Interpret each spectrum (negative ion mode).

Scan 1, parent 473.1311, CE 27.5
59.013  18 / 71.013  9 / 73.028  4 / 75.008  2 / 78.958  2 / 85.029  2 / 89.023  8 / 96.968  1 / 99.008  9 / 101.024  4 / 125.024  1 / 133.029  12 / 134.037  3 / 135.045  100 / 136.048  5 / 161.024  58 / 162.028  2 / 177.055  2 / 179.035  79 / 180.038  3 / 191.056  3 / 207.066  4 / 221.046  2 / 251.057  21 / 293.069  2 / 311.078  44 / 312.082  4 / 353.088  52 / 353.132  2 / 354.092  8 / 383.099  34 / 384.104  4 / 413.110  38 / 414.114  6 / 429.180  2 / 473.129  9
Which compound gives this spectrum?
Losses from the precursor: C2H4O2 to 413.110, C6H10O5 to 311.078. Tentative formulas, best first: C21H21N4O9- (92% of fragment height).

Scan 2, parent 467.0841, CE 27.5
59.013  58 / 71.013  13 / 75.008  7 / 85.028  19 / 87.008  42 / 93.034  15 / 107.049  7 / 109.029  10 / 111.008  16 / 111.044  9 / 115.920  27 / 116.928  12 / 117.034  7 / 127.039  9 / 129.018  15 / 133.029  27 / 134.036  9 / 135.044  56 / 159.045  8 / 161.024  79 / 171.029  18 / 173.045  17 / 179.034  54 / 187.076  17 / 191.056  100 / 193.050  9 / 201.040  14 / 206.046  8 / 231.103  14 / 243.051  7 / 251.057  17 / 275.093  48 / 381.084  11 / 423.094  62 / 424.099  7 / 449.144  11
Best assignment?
Best ion formula, uncertain: C20H19O13-.
Peak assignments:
  m/z 111.008 C5H3O3-
  m/z 135.044 C8H7O2-
  m/z 159.045 C10H7O2-
  m/z 161.024 C9H5O3-
  m/z 171.029 C7H7O5-
  m/z 173.045 C7H9O5-
  m/z 179.034 C9H7O4-
  m/z 187.076 C12H11O2-
  m/z 191.056 C7H11O6-
  m/z 193.050 C10H9O4-
  m/z 231.103 C14H15O3-
  m/z 243.051 C10H11O7-
  m/z 251.057 C12H11O6-
  m/z 275.093 C15H15O5-
  m/z 381.084 C17H17O10- (loss of C3H2O3)
  m/z 423.094 C19H19O11- (loss of CO2)

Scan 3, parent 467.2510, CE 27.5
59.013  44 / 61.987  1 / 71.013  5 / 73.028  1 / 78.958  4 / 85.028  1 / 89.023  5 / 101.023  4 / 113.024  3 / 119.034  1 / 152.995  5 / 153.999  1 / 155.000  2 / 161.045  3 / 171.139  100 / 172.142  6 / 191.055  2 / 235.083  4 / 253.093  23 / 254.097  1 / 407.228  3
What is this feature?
Best ion formula, uncertain: C21H39O11-.
Peak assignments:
  m/z 171.139 C10H19O2-
  m/z 253.093 C9H17O8-
Candidates, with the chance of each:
  CCCCCCCCCOC1OC(CO)C(OC2OC(CO)C(O)C(O)C2O)C(O)C1O as [M-H]- 0.13
  CCCCCCCCCC(=O)OCC1OC(OC(CO)CO)C(O)C(O)C1O as [M+CH3COO]- 0.09
  none of these 0.78

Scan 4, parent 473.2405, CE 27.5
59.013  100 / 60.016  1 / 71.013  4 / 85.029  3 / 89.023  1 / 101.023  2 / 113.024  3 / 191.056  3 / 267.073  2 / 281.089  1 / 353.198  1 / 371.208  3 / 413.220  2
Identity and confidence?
Tentative formulas, best first: C24H33N4O6- (91% of fragment height).

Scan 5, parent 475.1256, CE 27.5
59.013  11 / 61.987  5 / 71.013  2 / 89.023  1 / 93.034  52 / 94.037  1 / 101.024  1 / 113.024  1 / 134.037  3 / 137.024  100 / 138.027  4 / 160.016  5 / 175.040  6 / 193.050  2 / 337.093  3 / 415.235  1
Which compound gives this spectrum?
Tentative formulas, best first: C24H19N4O7- (84% of fragment height).

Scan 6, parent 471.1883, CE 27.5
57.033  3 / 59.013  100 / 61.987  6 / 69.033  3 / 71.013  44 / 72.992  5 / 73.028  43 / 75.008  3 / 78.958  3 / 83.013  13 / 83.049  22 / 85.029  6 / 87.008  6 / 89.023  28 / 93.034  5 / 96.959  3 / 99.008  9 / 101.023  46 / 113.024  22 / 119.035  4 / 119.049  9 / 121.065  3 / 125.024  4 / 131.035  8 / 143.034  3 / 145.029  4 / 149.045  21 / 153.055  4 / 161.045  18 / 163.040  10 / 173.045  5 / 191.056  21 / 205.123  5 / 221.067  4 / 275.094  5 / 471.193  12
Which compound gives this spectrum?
Tentative formulas, best first: C23H27N4O7- (97% of fragment height).

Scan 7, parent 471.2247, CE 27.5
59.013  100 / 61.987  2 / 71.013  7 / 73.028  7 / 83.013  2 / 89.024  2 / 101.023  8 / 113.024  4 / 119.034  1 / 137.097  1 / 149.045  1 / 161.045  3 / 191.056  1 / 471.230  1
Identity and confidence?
Tentative formulas, best first: C24H31N4O6- (96% of fragment height).

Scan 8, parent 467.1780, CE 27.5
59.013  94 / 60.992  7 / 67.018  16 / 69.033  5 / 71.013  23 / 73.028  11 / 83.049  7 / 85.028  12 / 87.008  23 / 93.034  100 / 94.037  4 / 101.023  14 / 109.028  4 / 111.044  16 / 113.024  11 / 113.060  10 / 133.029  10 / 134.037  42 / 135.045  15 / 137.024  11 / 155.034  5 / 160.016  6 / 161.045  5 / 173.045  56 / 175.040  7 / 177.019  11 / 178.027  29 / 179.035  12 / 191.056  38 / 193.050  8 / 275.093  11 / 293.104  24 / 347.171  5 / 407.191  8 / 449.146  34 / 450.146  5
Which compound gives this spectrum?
Tentative formulas, best first: C20H27N4O9- (100% of fragment height).

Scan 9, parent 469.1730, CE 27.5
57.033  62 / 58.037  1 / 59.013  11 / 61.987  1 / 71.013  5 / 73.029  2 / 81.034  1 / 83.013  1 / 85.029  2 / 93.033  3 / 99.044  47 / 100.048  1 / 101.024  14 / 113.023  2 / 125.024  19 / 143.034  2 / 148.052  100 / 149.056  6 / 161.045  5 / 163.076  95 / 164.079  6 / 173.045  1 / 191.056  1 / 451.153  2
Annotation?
Tentative formulas, best first: C23H25N4O7- (87% of fragment height).

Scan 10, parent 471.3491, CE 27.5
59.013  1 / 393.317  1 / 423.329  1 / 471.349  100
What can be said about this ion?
Composition C30H47O4-; not identified further.
Peak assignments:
  m/z 393.317 C28H41O- (loss of C2H6O3)
  m/z 423.329 C29H43O2- (loss of CH4O2)
  m/z 471.349 precursor

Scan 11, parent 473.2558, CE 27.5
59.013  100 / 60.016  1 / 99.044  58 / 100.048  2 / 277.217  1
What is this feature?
Tentative formulas, best first: C28H33N4O3- (88% of fragment height).

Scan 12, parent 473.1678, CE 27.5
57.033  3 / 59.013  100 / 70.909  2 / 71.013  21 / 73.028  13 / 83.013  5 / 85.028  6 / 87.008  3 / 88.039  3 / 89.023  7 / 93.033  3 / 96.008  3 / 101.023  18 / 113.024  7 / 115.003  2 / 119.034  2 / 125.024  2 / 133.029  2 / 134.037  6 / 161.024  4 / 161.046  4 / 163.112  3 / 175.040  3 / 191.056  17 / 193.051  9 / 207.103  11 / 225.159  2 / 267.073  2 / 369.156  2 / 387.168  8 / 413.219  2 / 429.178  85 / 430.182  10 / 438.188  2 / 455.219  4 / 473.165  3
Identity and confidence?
Tentative formulas, best first: C22H25N4O8- (93% of fragment height).

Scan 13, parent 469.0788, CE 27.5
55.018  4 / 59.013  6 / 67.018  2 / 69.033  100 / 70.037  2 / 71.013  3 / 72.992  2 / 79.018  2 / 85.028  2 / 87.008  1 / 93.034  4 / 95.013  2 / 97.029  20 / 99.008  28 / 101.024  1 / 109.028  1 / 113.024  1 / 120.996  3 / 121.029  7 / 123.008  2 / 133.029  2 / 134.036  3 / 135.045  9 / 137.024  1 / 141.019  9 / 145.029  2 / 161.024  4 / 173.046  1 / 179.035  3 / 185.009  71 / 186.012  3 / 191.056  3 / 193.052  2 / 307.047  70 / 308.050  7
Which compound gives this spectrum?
Best ion formula, uncertain: C23H17O11-.

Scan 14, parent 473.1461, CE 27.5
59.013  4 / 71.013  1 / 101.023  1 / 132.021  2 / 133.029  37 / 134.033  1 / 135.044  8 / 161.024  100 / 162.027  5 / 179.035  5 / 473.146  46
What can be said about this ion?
Not annotated.

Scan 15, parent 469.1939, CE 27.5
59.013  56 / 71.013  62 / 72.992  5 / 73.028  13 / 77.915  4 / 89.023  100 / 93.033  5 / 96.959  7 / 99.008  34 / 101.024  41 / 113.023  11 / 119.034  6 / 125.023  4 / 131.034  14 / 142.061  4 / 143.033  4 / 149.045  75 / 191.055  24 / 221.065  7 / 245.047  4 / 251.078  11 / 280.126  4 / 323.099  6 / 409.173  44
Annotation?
Losses from the precursor: C2H4O2 to 409.173. Tentative formulas, best first: C20H29N4O9- (92% of fragment height).

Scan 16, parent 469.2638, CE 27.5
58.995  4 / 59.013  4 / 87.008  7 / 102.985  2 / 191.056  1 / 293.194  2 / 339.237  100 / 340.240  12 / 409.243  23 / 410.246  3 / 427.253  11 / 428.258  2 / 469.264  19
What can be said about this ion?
Losses from the precursor: C2H2O to 427.253, C2H4O2 to 409.243.

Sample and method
Study organism: Solidago canadensis
Instrument: Q Exactive
Study: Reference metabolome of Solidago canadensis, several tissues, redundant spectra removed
